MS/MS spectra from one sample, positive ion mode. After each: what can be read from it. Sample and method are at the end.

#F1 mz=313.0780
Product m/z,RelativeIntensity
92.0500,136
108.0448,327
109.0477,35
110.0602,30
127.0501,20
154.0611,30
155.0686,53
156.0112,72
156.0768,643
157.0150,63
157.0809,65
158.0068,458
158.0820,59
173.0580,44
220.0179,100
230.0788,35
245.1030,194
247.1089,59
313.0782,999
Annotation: Candidate ion formulas, none certain: C11H13N4O7+ 0.27. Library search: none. Retention time: 368 s.

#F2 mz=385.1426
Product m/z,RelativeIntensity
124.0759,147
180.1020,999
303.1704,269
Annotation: Candidate ion formulas, none certain: C17H25N2O6S+ 0.69. Top candidate: [M+H]+ of C17H24N2O6S. Assuming C17H25N2O6S+: fragments: 303.1704 C17H23N2O3+, 180.1020 C10H14NO2+, 124.0759 C7H10NO+. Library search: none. Retention time: 374 s.

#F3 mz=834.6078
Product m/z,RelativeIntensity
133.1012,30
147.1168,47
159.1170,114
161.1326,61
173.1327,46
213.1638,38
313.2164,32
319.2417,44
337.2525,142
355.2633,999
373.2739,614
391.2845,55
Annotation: Tentative composition C48H84NO10+. Confidence 0.62. Retention time: 407 s.
Assigned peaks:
391.2845 C24H39O4+
373.2739 C24H37O3+
355.2633 C24H35O2+
337.2525 C24H33O+
319.2417 C24H31+
173.1327 C13H17+
161.1326 C12H17+
159.1170 C12H15+
147.1168 C11H15+

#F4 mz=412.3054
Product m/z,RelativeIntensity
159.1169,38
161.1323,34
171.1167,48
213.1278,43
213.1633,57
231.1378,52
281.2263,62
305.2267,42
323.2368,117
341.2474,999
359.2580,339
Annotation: Tentatively Norcholic acid, CC(CC(=O)O)C1CCC2C3C(O)CC4CC(O)CCC4(C)C3CC(O)C12C (C23H38O5, [M+NH4]+). Likely class: Steroids and steroid derivatives. Confidence 0.53. Retention time: 410 s.
Assigned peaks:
359.2580 C23H35O3+ (loss of 2 H2O + NH3)
341.2474 C23H33O2+ (loss of H9NO3)
323.2368 C23H31O+ (loss of H11NO4)
281.2263 C21H29+ (loss of C2H13NO5)
213.1633 C16H21+ (loss of C7H21NO5)
213.1278 C15H17O+ (loss of C8H25NO4)
171.1167 C13H15+
Candidates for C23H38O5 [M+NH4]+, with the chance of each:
Norcholic acid, CC(CC(=O)O)C1CCC2C3C(O)CC4CC(O)CCC4(C)C3CC(O)C12C (53%)
CC(CCC(=O)O)C1CCC2C1C(O)CC1C2C(O)CC2CC(O)CCC21C (8%)
CC(CCC(=O)O)C1CCC2C3C(O)CC4CC(O)CCC4C3CC(O)C12C (5%)
Noravicholic acid, CC(CC(=O)O)C1C(O)CC2C3C(O)CC4CC(O)CCC4(C)C3CCC21C (4%)
CC(CCC(=O)O)C1C(O)CC2C1CCC1C2C(O)CC2CC(O)CCC21C (4%)
something else (26%)

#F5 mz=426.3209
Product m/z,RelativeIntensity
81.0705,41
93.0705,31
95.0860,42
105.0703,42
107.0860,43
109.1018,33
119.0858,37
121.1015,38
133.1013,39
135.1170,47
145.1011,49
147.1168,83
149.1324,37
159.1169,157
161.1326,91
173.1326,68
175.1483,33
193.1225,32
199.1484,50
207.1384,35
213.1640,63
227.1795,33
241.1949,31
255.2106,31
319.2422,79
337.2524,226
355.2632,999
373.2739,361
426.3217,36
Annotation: [M+NH4]+ of C24H40O5, probably Muricholic acid, CC(CCC(=O)O)C1CCC2C3C(O)C(O)C4CC(O)CCC4(C)C3CCC12C. Likely class: Steroids and steroid derivatives. Confidence 0.73. Retention time: 411 s.
Assigned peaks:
426.3217 C24H44NO5+ (precursor)
373.2739 C24H37O3+ (loss of 2 H2O + NH3)
355.2632 C24H35O2+ (loss of H9NO3)
337.2524 C24H33O+ (loss of H11NO4)
213.1640 C16H21+
199.1484 C15H19+
173.1326 C13H17+
161.1326 C12H17+
159.1169 C12H15+
147.1168 C11H15+
145.1011 C11H13+
135.1170 C10H15+
107.0860 C8H11+
105.0703 C8H9+
95.0860 C7H11+
81.0705 C6H9+
Candidates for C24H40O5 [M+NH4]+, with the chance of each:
Muricholic acid, CC(CCC(=O)O)C1CCC2C3C(O)C(O)C4CC(O)CCC4(C)C3CCC12C (73%)
CC(CCC(=O)O)C1CCC2C3C(O)CC4CC(O)CCC4(C)C3C(O)CC12C (5%)
something else (22%)

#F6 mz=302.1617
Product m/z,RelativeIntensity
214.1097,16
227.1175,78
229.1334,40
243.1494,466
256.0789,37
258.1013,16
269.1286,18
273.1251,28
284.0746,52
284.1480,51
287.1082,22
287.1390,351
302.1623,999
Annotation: No confident formula. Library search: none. Retention time: 415 s.

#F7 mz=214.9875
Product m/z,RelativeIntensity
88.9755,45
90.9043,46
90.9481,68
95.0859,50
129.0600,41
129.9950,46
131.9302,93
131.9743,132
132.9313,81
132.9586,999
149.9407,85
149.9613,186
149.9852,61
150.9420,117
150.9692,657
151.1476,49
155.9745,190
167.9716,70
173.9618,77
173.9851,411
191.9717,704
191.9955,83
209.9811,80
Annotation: Likely inorganic or metal-containing ion. Confidence 0.80. Retention time: 418 s.

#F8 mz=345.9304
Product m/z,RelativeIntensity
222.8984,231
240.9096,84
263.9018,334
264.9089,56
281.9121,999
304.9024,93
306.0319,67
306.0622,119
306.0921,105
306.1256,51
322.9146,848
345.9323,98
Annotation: Likely inorganic or metal-containing ion. Confidence 0.80. Retention time: 420 s.

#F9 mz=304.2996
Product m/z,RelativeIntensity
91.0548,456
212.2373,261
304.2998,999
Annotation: Benzododecinium, CCCCCCCCCCCC[N+](C)(C)Cc1ccccc1 or a close isomer (C21H38N, [M]+). Likely class: Benzene and substituted derivatives. Confidence 0.97. Retention time: 431 s.
Assigned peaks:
304.2998 C21H38N+ (precursor)
212.2373 C14H30N+ (loss of C7H8)
91.0548 C7H7+
Candidates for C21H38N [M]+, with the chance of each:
Benzododecinium, CCCCCCCCCCCC[N+](C)(C)Cc1ccccc1 (97%)
something else (3%)

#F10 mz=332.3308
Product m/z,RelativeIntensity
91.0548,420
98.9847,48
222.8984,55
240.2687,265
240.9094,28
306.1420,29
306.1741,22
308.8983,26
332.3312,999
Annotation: Tentatively Benzyl-dimethyl-tetradecylammonium, CCCCCCCCCCCCCC[N+](C)(C)Cc1ccccc1 or a related isomer (C23H42N, [M]+). Likely class: Benzene and substituted derivatives. A better scan would help confirm this. Confidence 0.58. Retention time: 448 s.
Assigned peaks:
332.3312 C23H42N+ (precursor)
240.2687 C16H34N+ (loss of C7H8)
91.0548 C7H7+
Candidates, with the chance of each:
Benzyl-dimethyl-tetradecylammonium, CCCCCCCCCCCCCC[N+](C)(C)Cc1ccccc1 as [M]+ (58%)
Piptamine(antibiotic), CCCCCCCCCCCCCCCN(C)Cc1ccccc1 as [M+H]+ (5%)
N-benzylhexadecan-1-amine, CCCCCCCCCCCCCCCCNCc1ccccc1 as [M+H]+ (3%)
something else (34%)

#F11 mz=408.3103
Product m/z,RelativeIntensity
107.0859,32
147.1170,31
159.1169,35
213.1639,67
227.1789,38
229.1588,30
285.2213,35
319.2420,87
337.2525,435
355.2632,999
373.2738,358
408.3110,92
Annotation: [M+NH4]+ of C24H38O4; probably 7alpha-hydroxy-3-oxo-5beta-cholan-24-oate, CC(CCC(=O)O)C1CCC2C3C(O)CC4CC(=O)CCC4(C)C3CCC12C or a near isomer. Likely class: Steroids and steroid derivatives. Confidence 0.82. Retention time: 461 s.
Assigned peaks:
408.3110 C24H42NO4+ (precursor)
373.2738 C24H37O3+ (loss of H2O + NH3)
355.2632 C24H35O2+ (loss of 2 H2O + NH3)
337.2525 C24H33O+ (loss of H9NO3)
319.2420 C24H31+ (loss of H11NO4)
213.1639 C16H21+ (loss of C8H21NO4)
Candidates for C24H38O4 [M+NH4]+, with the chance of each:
12alpha-hydroxy-3-oxo-5beta-cholan-24-oate, CC(CCC(=O)O)C1CCC2C3CCC4CC(=O)CCC4(C)C3CC(O)C12C (28%)
7alpha-hydroxy-3-oxo-5beta-cholan-24-oate, CC(CCC(=O)O)C1CCC2C3C(O)CC4CC(=O)CCC4(C)C3CCC12C (21%)
CC(CCC(=O)O)C1CCC2C3CC(=O)C4CC(O)CCC4(C)C3CCC12C (3%)
something else (48%)

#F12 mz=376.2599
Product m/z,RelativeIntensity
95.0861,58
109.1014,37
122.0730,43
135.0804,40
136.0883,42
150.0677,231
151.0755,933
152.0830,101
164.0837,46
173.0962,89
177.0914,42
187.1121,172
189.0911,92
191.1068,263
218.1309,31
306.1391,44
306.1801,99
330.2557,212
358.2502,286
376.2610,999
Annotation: Tentative composition C21H34N3O3+. Confidence 0.74. Retention time: 479 s.
Assigned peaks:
376.2610 C21H34N3O3+ (precursor)
358.2502 C21H32N3O2+ (loss of H2O)
191.1068 C12H15O2+ (loss of C9H19N3O)
189.0911 C12H13O2+ (loss of C9H21N3O)
187.1121 C13H15O+ (loss of C8H19N3O2)
177.0914 C11H13O2+ (loss of C10H21N3O)
173.0962 C12H13O+
151.0755 C9H11O2+
150.0677 C9H10O2+•
135.0804 C9H11O+
95.0861 C7H11+

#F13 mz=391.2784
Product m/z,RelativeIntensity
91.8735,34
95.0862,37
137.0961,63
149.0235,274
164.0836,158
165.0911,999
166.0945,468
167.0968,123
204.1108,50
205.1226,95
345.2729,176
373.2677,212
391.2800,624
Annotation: Mass differences fit H2O to 373.2677, CH2O2 to 345.2729. No confident formula. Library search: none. Retention time: 487 s.

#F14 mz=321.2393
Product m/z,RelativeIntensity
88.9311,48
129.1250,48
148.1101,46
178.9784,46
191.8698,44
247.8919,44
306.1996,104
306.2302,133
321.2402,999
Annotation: Ion formula C18H34NaO3+; adduct and structure open. This ion alone may not settle the call. Retention time: 489 s.

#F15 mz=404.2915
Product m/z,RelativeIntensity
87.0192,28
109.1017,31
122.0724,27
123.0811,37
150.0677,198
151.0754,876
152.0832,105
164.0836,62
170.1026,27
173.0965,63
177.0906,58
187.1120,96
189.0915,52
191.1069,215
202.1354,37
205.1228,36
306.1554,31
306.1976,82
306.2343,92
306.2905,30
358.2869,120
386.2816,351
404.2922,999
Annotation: Mass differences fit H2O to 386.2816, CH2O2 to 358.2869. Candidate ion formulas, none certain: C23H38N3O3+ 0.39; C21H43NO4P+ 0.35. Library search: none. Retention time: 494 s.

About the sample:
Species: Mus musculus
Instrument: Q Exactive
Health: healthy
Material: feces
Method: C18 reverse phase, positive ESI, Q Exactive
Extract: methanol-water (4:1)
Project: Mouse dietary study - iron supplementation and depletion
